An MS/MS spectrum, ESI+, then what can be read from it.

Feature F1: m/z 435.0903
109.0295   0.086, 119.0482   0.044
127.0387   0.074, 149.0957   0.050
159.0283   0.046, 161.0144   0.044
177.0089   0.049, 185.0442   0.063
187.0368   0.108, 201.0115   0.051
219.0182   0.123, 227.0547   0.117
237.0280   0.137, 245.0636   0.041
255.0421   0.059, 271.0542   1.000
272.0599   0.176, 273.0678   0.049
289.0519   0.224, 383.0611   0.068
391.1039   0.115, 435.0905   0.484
Tentative composition C18H20NaO11+. Some main peaks are unassigned, so the spectrum may be mixed. Elutes at 3.9 min.

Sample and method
Source given for the study: food metagenome
Mass spectrometer: maXis
Preparation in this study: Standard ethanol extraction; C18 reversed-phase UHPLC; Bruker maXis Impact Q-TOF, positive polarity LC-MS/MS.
Study design: Untargeted metabolomics survey of many fruits, vegetables and herbs as part of the Global FoodOmics project. Each food item is extracted with ethanol and profiled by LC-MS/MS, with solvent blanks between samples.
Run details: method: C18 RP-UHPLC, positive mode LC-MS/MS, Bruker maXis Impact; material: curly parsley; extract: ethanol
Project: GFOP - Food - Plate2 fruit vegetable
Tags: Global FoodOmics, GFOP, Food, fruit, vegetable, microbiome
